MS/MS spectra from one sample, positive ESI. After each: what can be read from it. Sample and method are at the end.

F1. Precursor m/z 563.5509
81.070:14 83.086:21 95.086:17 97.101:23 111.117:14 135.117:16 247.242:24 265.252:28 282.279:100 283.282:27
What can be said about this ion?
Ion formula C36H71N2O2+; adduct and structure open. This scan alone may not settle the call. (p = 0.98). Elutes at 675 s.
Peak assignments: 81.070: C6H9+; 83.086: C6H11+; 95.086: C7H11+; 97.101: C7H13+; 111.117: C8H15+; 135.117: C10H15+; 247.242: C18H31+; 265.252: C18H33O+; 282.279: C18H36NO+

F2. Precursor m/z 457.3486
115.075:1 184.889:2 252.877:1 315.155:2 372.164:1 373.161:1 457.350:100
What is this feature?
Ion formula C24H50NaO6+; adduct and structure open. Another ion of the same compound would help confirm this. Elutes at 678 s.

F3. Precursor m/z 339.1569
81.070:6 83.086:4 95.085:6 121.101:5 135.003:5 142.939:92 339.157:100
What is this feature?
Low-mass fragments fit 121.101 C9H13+, 95.085 C7H11+, 81.070 C6H9+. Elutes at 681 s.

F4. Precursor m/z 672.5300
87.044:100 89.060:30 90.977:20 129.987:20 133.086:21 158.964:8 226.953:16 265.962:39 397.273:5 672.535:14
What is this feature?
Likely formula C34H70O11 ([M+NH4]+, ion C34H74NO11+). Class: Organooxygen compounds. This scan alone may not settle the call. (p = 0.82). Elutes at 678 s.
Peak assignments: 87.044: C4H7O2+; 89.060: C4H9O2+; 133.086: C6H13O3+

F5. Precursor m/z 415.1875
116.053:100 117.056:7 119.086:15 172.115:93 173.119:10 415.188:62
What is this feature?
Likely formula C18H36N2OS3 ([M+Na]+, ion C18H36N2NaOS3+). Another ion of the same compound would help confirm this. (p = 0.70). Elutes at 683 s.
Peak assignments: 116.053: C5H10NS+; 119.086: C9H11+; 172.115: C9H18NS+; 415.188: C18H36N2NaOS3+ precursor

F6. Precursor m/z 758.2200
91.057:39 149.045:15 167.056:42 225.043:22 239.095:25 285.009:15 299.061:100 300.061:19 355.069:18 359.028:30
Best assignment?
Likely siloxane background ion. (p = 0.95). Elutes at 691 s.

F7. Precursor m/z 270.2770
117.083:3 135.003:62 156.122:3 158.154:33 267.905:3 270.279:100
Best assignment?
Ion formula C17H36NO+; adduct and structure open. This scan alone may not settle the call. Elutes at 673 s.

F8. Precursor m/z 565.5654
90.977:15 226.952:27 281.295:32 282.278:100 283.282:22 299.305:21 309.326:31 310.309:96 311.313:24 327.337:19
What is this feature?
[M+H]+ of C36H72N2O2; probably N-[2-(hexadecanoylamino)ethyl]octadecanamide, CCCCCCCCCCCCCCCCCC(=O)NCCNC(=O)CCCCCCCCCCCCCCC or a near isomer. (p = 0.72). Elutes at 681 s.
Ranked candidates for C36H72N2O2 [M+H]+: N-[2-(hexadecanoylamino)ethyl]octadecanamide, CCCCCCCCCCCCCCCCCC(=O)NCCNC(=O)CCCCCCCCCCCCCCC 0.72; none of these 0.28
Peak assignments: 281.295: C18H37N2+; 282.278: C18H36NO+; 299.305: C18H39N2O+; 309.326: C20H41N2+; 310.309: C20H40NO+; 327.337: C20H43N2O+

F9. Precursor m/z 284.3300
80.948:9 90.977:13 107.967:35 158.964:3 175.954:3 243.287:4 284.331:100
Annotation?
Likely inorganic or metal-containing ion. (p = 0.80). Elutes at 685 s.

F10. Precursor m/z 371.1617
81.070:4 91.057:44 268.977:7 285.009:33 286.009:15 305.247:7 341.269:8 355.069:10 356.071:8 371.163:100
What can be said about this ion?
Likely metal adduct ion. (p = 0.61). Elutes at 669 s.

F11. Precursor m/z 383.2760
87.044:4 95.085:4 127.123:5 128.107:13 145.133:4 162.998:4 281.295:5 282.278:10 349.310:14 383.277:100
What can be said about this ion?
Low-mass fragments fit 127.123 C7H15N2+, 95.085 C7H11+, 87.044 C4H7O2+. Elutes at 682 s.

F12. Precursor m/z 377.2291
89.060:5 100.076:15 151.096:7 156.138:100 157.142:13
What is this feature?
Ion formula probably C22H33O5+. The call may need more than this one scan. Much of the strong signal is not assigned to this ion. Elutes at 673 s.

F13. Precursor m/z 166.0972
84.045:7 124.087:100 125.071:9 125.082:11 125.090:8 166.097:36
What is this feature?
Likely formula C8H11N3O ([M+H]+, ion C8H12N3O+). (p = 0.89). Elutes at 686 s.
Ranked candidates for C8H11N3O [M+H]+: N-(2,5-dimethylpyrimidin-4-yl)acetamide, CC(=O)Nc1nc(C)ncc1C (in silico) 0.09; CC(=O)Nc1cnc(C)nc1C (in silico) 0.04; CC(=O)Nc1nc(C)cnc1C (in silico) 0.04; none of these 0.83
Peak assignments: 84.045: C4H6NO+ (loss of C4H6N2); 124.087: C6H10N3+ (loss of C2H2O); 125.071: C6H9N2O+ (loss of C2H3N); 166.097: C8H12N3O+ precursor

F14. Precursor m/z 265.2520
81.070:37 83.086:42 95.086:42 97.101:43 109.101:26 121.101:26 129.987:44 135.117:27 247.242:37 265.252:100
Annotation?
Ion formula C18H33O+; adduct and structure open. (p = 1.00). Elutes at 675 s.
Peak assignments: 81.070: C6H9+ (loss of C12H24O); 83.086: C6H11+ (loss of C12H22O); 95.086: C7H11+ (loss of C11H22O); 97.101: C7H13+ (loss of C11H20O); 109.101: C8H13+ (loss of C10H20O); 121.101: C9H13+ (loss of C9H20O); 135.117: C10H15+ (loss of C8H18O); 247.242: C18H31+ (loss of H2O); 265.252: C18H33O+ precursor

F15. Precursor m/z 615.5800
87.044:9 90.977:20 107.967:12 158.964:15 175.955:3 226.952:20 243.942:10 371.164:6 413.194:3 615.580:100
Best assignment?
Likely inorganic or metal-containing ion. (p = 0.80). Elutes at 690 s.

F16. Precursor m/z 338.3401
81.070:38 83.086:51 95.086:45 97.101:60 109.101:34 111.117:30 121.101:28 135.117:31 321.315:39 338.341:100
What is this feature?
Likely formula C22H43NO ([M+H]+, ion C22H44NO+). Class: Fatty Acyls. (p = 0.97). Elutes at 671 s.
Peak assignments: 81.070: C6H9+; 83.086: C6H11+; 95.086: C7H11+; 97.101: C7H13+; 109.101: C8H13+; 111.117: C8H15+; 121.101: C9H13+; 135.117: C10H15+; 321.315: C22H41O+ (loss of NH3); 338.341: C22H44NO+ precursor

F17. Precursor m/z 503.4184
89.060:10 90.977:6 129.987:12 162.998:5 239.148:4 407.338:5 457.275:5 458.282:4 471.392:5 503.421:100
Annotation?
Precursor loses CH4O to 471.392. Low-mass fragments fit 89.060 C4H9O2+. Commonly read as 89.060 (polyethylene glycol unit), though other structures fit. Elutes at 687 s.

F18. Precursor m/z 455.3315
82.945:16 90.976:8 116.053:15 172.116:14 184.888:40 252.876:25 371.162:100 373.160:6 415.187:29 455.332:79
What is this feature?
Ion formula probably C24H48NaO6+. Another ion of the same compound would help confirm this. Much of the strong signal is not assigned to this ion. Elutes at 689 s.

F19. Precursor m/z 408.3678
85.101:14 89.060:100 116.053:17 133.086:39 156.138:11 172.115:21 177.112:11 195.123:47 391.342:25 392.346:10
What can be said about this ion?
[M+NH4]+ of C22H46O5; a weak lead is 2-[2-[2-(2-tetradecoxyethoxy)ethoxy]ethoxy]ethanol, CCCCCCCCCCCCCCOCCOCCOCCOCCO or something close to it. Class: Organooxygen compounds. (p = 0.67). Elutes at 682 s.
Ranked candidates for C22H46O5 [M+NH4]+: 2-[2-[2-(2-tetradecoxyethoxy)ethoxy]ethoxy]ethanol, CCCCCCCCCCCCCCOCCOCCOCCOCCO 0.67; none of these 0.33
Peak assignments: 85.101: C6H13+; 156.138: C9H18NO+; 195.123: C8H19O5+; 391.342: C22H47O5+ (loss of NH3)

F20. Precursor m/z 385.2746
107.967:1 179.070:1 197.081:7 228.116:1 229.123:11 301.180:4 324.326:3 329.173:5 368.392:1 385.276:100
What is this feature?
Not annotated. Elutes at 679 s.

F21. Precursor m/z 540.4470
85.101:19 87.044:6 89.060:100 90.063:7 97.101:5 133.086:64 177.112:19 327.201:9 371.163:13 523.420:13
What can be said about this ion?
[M+NH4]+ of C28H58O8; a weak lead is CCCCCCCCCCCCCCOCCOCCOCCOCCOCCOCCOCCO or something close to it. Class: Organooxygen compounds. (p = 0.52). Elutes at 679 s.
Ranked candidates for C28H58O8 [M+NH4]+: CCCCCCCCCCCCCCOCCOCCOCCOCCOCCOCCOCCO 0.52; none of these 0.48
Peak assignments: 85.101: C6H13+; 87.044: C4H7O2+; 97.101: C7H13+; 327.201: C14H31O8+; 523.420: C28H59O8+ (loss of NH3)

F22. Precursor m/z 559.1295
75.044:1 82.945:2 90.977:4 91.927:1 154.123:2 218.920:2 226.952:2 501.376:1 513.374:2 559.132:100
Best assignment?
Low-mass fragments fit 75.044 C3H7O2+. Elutes at 672 s.

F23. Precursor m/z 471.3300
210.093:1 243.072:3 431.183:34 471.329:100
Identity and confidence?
Ion formula C24H48NaO7+; adduct and structure open. Another ion of the same compound would help confirm this. Elutes at 673 s.

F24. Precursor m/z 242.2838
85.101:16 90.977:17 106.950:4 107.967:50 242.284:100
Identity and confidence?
Ion formula C16H36N+; adduct and structure open. Elutes at 684 s.

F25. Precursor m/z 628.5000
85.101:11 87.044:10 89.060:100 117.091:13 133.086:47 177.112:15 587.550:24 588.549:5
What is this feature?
Likely formula C32H66O10 ([M+NH4]+, ion C32H70NO10+). Class: Organooxygen compounds. This scan alone may not settle the call. (p = 0.92). Elutes at 678 s.
Ranked candidates for C32H66O10 [M+NH4]+: CCCCCCCCCCCCCCOCCOCCOCCOCCOCCOCCOCCOCCOCCO 0.45; none of these 0.55
Peak assignments: 85.101: C6H13+; 87.044: C4H7O2+; 89.060: C4H9O2+; 117.091: C6H13O2+; 133.086: C6H13O3+; 177.112: C8H17O4+

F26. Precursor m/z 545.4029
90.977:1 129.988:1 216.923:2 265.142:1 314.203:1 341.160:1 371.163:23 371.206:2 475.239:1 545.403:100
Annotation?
Ion formula C28H58NaO8+; adduct and structure open. Another ion of the same compound would help confirm this. Elutes at 680 s.

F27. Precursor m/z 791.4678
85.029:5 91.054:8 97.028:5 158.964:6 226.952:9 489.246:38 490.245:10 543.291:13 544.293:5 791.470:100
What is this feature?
Low-mass fragments fit 91.054 C7H7+, 85.029 C4H5O2+. Commonly read as 91.054 (benzyl or tropylium), though other structures fit. Elutes at 690 s.

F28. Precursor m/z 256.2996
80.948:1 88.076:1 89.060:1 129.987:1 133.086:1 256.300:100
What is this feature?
Ion formula probably C17H38N+. Elutes at 676 s.

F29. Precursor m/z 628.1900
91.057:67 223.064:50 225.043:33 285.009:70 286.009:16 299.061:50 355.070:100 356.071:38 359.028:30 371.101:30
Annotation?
Likely siloxane background ion. (p = 0.95). Elutes at 692 s.

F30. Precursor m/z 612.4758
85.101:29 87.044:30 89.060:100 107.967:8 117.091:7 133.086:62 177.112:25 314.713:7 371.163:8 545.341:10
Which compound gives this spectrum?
Low-mass fragments fit 89.060 C4H9O2+, 87.044 C4H7O2+, 85.101 C6H13+. Commonly read as 89.060 (polyethylene glycol unit), though other structures fit. Elutes at 687 s.

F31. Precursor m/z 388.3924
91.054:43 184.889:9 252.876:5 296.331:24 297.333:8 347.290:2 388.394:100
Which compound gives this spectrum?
Ion formula probably C27H50N+. Another ion of the same compound would help confirm this. (p = 0.55). Elutes at 677 s.
Peak assignments: 91.054: C7H7+; 296.331: C20H42N+ (loss of C7H8); 388.394: C27H50N+ precursor

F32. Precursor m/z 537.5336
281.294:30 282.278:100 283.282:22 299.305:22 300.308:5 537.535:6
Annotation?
[M+H]+ of C34H68N2O2; a weak lead is N-[2-(hexadecanoylamino)ethyl]hexadecanamide, CCCCCCCCCCCCCCCC(=O)NCCNC(=O)CCCCCCCCCCCCCCC or something close to it. Class: Fatty Acyls. (p = 0.68). Elutes at 691 s.
Ranked candidates for C34H68N2O2 [M+H]+: N-[2-(hexadecanoylamino)ethyl]hexadecanamide, CCCCCCCCCCCCCCCC(=O)NCCNC(=O)CCCCCCCCCCCCCCC 0.68; none of these 0.32
Peak assignments: 281.294: C18H37N2+; 282.278: C18H36NO+; 299.305: C18H39N2O+; 537.535: C34H69N2O2+ precursor

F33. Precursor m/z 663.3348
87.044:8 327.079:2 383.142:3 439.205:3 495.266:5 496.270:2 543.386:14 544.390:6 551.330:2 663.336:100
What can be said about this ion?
Ion formula probably C31H47N6O10+. The call may need more than this one scan. (p = 0.54). Elutes at 685 s.
Peak assignments: 87.044: C4H7O2+; 383.142: C12H23N4O10+; 495.266: C20H39N4O10+ (loss of C11H8N2); 551.330: C29H47N2O8+ (loss of C2N4O2); 663.336: C31H47N6O10+ precursor

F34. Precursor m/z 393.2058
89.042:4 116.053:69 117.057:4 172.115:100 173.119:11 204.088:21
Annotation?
Likely formula C18H36N2OS3 ([M+H]+, ion C18H37N2OS3+). (p = 0.75). Elutes at 683 s.
Ranked candidates for C18H36N2OS3 [M+H]+: CCCCN(CCCC)C(=O)SSC(=S)N(CCCC)CCCC (in silico) 0.10; CCCCN(CCCC)C(=S)S(=O)C(=S)N(CCCC)CCCC (in silico) 0.05; none of these 0.85
Peak assignments: 89.042: C4H9S+; 116.053: C5H10NS+; 172.115: C9H18NS+; 204.088: C9H18NS2+ (loss of C9H19NOS)

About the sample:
Source given for the study: environmental samples
Acquired on: Q Exactive
Preparation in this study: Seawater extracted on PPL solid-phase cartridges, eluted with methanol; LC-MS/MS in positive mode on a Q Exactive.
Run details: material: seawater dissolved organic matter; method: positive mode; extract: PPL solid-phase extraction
Data set: Marine DOM Hawaii K-Bay Survey
